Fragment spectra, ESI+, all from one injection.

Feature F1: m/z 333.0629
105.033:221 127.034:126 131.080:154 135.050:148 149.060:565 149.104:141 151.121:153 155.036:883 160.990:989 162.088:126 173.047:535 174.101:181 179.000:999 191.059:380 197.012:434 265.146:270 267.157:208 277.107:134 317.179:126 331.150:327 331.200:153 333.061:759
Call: Likely Sulfadimethoxine, COc1cc(NS(=O)(=O)c2ccc(N)cc2)nc(OC)n1 (C12H14N4O4S, [M+Na]+). Another ion of the same compound would help confirm this. Observed at 3.9 min.
Peak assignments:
- 105.033 = C7H5O+
- 131.080 = C5H11N2O2+
- 149.060 = C9H9O2+
- 333.061 = C12H14N4NaO4S+ precursor

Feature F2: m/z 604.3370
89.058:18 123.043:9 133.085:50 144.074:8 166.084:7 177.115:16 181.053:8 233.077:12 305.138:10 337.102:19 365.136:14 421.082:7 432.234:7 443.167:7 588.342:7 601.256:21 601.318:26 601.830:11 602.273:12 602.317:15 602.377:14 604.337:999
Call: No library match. No confident formula. By mass alone: 144.074 C5H10N3O2+, 89.058 C4H9O2+. Often a marker: 89.058 (polyethylene glycol unit); isomers are possible. Observed at 3.9 min.

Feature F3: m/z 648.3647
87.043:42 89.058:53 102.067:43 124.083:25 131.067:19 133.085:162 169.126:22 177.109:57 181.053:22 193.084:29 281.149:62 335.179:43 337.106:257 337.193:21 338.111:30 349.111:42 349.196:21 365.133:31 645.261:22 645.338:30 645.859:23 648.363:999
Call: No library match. No confident formula. By mass alone: 89.058 C4H9O2+, 87.043 C4H7O2+. Often a marker: 89.058 (polyethylene glycol unit); isomers are possible. Observed at 4.0 min.

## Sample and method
Sample origin: Homo sapiens
Mass spectrometer: maXis
Treatment: after probiotic supplement
Material: rectal swab
Method: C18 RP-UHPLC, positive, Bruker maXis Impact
Clinical group: pregnant
Dataset: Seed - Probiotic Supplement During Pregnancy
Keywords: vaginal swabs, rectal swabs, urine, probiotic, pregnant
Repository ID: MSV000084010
